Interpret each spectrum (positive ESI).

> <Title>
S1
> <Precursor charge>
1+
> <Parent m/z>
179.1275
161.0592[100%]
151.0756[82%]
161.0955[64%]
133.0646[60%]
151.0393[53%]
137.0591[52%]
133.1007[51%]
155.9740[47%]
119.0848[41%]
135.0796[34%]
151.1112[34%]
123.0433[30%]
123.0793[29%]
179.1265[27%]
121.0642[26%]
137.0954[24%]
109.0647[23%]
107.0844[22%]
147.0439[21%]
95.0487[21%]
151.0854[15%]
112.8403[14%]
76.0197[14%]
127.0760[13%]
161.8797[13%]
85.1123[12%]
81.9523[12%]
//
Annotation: Ion formula C8H19O4+; adduct and structure open. RT = 2.8 min

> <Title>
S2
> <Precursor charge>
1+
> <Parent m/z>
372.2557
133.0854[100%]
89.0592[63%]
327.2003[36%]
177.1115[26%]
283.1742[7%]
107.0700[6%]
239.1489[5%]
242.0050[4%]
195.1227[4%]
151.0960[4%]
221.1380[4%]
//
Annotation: Low-mass fragments fit 133.0854 C6H13O3+, 107.0700 C4H11O3+, 89.0592 C4H9O2+. RT = 2.8 min

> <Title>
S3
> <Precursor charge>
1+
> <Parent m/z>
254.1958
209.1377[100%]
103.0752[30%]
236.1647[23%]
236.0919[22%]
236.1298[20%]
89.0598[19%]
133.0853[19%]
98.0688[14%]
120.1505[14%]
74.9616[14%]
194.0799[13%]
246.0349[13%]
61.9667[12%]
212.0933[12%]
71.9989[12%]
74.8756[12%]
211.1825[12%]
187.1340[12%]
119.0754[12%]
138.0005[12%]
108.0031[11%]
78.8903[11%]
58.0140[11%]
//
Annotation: Best ion formula, uncertain: C11H28NO5+. A better scan would help confirm this. RT = 2.4 min

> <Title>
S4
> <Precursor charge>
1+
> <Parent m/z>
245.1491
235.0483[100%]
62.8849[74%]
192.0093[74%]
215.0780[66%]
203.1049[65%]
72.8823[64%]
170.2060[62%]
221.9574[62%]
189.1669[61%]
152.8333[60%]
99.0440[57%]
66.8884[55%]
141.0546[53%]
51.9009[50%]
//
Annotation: Best ion formula, uncertain: C11H21N2O4+. A better scan would help confirm this. RT = 2.1 min

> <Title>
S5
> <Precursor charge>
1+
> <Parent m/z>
342.2113
103.0386[100%] <C4H7O3+>
133.0855[57%] <C6H13O3+>
297.1536[50%] <C12H25O8+>
89.0593[46%] <C4H9O2+>
177.1118[35%] <C8H17O4+>
131.0699[33%] <C6H11O3+>
175.0959[25%] <C8H15O4+>
147.0647[22%] <C6H11O4+>
269.1586[21%] <C11H25O7+>
163.0960[19%] <C7H15O4+>
251.1485[18%] <C11H23O6+>
87.0435[13%] <C4H7O2+>
165.1121[12%] <C7H17O4+>
191.0906[11%]
279.1435[10%] <C12H23O7+>
207.1226[8%] <C9H19O5+>
107.0699[6%] <C4H11O3+>
239.1485[6%] <C10H23O6+>
235.1167[6%]
195.1222[5%] <C8H19O5+>
103.0750[5%] <C5H11O2+>
121.0859[4%]
//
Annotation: [M+NH4]+ of C14H28O8; a weak lead is CCOC(=O)COCCOCCOCCOCCOCCO or something close to it. Estimated probability 0.51. RT = 2.7 min.
Structure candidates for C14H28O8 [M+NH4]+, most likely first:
  CCOC(=O)COCCOCCOCCOCCOCCO 42%
  something else 58%

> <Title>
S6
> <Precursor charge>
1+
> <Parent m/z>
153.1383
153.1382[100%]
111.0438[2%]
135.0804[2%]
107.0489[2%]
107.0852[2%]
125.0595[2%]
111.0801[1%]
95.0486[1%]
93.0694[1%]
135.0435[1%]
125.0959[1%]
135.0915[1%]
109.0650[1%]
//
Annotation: Best ion formula, uncertain: C9H17N2+. This spectrum alone may not be enough to confirm it. RT = 2.8 min

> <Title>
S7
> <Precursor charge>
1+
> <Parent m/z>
328.2323
133.0854[100%] <C6H13O3+>
283.1742[95%] <C12H27O7+>
89.0592[68%] <C4H9O2+>
177.1115[35%] <C8H17O4+>
239.1481[12%] <C10H23O6+>
195.1220[10%] <C8H19O5+>
107.0696[6%] <C4H11O3+>
151.0959[4%] <C6H15O4+>
//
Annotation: C14H34NO7+; most likely C14H30O7 as [M+NH4]+. No structure assigned. Estimated probability 0.90. RT = 2.6 min.
Structure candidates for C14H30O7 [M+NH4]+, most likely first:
  CCOCCOCCOCCOCCOCCOCCO 61%
  something else 39%

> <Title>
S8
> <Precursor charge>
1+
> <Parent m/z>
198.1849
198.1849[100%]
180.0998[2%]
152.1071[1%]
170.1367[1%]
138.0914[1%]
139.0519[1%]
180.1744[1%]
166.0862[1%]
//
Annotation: Best ion formula, uncertain: C12H24NO+. RT = 2.6 min

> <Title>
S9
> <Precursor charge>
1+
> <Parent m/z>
222.0734
163.0362[100%] <C7H8NaO3+>
222.0736[9%] <C9H13NNaO4+ precursor>
//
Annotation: Best ion formula, uncertain: C9H13NNaO4+. Estimated probability 0.67. RT = 1.8 min

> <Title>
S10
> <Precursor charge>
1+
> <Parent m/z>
239.1485
89.0593[100%] <C4H9O2+>
133.0856[63%] <C6H13O3+>
239.1477[17%] <C10H23O6+ precursor>
221.0781[11%]
107.0697[9%] <C4H11O3+>
151.0959[8%] <C6H15O4+>
177.1110[5%] <C8H17O4+>
177.0884[4%]
195.1220[4%]
//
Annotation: [M+H]+ of C10H22O6; probably pentaethylene glycol, OCCOCCOCCOCCOCCO or a near isomer. Estimated probability 0.81. RT = 2.1 min.
Structure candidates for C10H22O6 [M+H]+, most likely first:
  pentaethylene glycol, OCCOCCOCCOCCOCCO 50%
  something else 50%

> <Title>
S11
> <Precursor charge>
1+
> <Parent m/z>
227.1750
227.1748[100%] <C12H23N2O2+ precursor>
100.1116[66%] <C6H14N+>
209.1643[43%] <C12H21N2O+>
//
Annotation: C12H23N2O2+; most likely C12H22N2O2 as [M+H]+. No structure assigned. Estimated probability 0.84. RT = 2.6 min.
Structure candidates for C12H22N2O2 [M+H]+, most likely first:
  1,8-diazacyclotetradecane-2,7-dione, O=C1CCCCC(=O)NCCCCCCN1 38%
  something else 62%

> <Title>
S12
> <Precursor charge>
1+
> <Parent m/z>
209.1380
103.0749[100%] <C5H11O2+>
89.0592[47%] <C4H9O2+>
133.0856[28%] <C6H13O3+>
100.1116[26%]
59.0495[24%] <C3H7O+>
139.0862[17%]
209.1341[15%]
147.1012[9%] <C7H15O3+>
163.0754[9%]
191.0694[7%]
127.0863[6%]
167.0703[6%]
181.0847[6%]
135.0799[6%]
149.0594[5%]
191.1048[5%]
165.1107[4%]
107.0695[4%]
83.0853[4%]
121.0637[3%]
177.1105[3%]
59.0465[3%]
//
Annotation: [M+H]+ of C9H20O5; best candidate, uncertain: COCCOCCOCCOCCO. Estimated probability 0.53. RT = 2.6 min.
Structure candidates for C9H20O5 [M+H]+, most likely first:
  COCCOCCOCCOCCO 53%
  something else 47%

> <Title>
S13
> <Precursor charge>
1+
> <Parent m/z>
284.2064
239.1487[100%] <C10H23O6+>
133.0855[62%] <C6H13O3+>
89.0593[43%] <C4H9O2+>
242.9945[18%]
177.1125[13%]
261.0049[11%]
151.0958[9%] <C6H15O4+>
195.1218[7%] <C8H19O5+>
160.1832[4%]
107.0705[4%]
185.0291[4%]
239.1692[4%]
161.0755[3%]
78.0754[3%]
67.9847[3%]
128.0432[3%]
82.8823[3%]
68.9345[3%]
62.9830[3%]
81.0430[3%]
//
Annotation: C12H30NO6+; most likely C12H26O6 as [M+NH4]+. No structure assigned. Class: Organooxygen compounds. Estimated probability 0.88. RT = 2.0 min.
Structure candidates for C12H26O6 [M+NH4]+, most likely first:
  3,6,9,12,15-Pentaoxaheptadecan-1-ol, CCOCCOCCOCCOCCOCCO 41%
  something else 59%

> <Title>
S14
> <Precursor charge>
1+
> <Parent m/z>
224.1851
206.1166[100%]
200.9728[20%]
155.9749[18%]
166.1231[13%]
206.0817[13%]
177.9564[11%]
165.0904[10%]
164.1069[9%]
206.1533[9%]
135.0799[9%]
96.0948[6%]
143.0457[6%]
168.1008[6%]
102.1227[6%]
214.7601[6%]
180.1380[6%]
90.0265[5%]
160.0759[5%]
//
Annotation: Unassigned. RT = 2.7 min

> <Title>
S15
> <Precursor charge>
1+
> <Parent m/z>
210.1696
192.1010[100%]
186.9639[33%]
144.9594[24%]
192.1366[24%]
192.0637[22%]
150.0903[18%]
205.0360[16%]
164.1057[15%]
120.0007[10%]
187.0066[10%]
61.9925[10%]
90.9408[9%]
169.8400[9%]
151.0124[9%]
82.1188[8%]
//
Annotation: Best ion formula, uncertain: C9H24NO4+. Another ion of the same compound would help confirm this. RT = 1.9 min

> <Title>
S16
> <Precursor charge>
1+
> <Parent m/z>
239.0885
239.0885[100%] <C10H16NaO5+ precursor>
221.0782[9%] <C10H14NaO4+>
177.0883[5%] <C9H14NaO2+>
89.0592[5%] <C4H9O2+>
133.0851[3%] <C6H13O3+>
193.0845[3%]
207.0617[2%] <C9H12NaO4+>
151.0740[2%] <C9H11O2+>
179.0691[2%] <C10H11O3+>
221.1541[2%]
181.0460[2%] <C7H10NaO4+>
218.9286[2%]
221.1294[2%]
147.1174[2%]
195.0634[1%]
225.0375[1%]
193.0493[1%]
86.9168[1%]
154.0478[1%]
62.9274[1%]
139.0368[1%] <C5H8NaO3+>
//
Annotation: Best ion formula, uncertain: C10H16NaO5+. Estimated probability 0.82. RT = 2.3 min

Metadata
Source given for the study: environmental samples
Instrument: LTQ Orbitrap Elite
Latitude and longitude as deposited: 32.87 N, 117.25 W
Setting: coastal air
Method: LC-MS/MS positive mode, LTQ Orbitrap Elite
Material: aerosol
Dataset: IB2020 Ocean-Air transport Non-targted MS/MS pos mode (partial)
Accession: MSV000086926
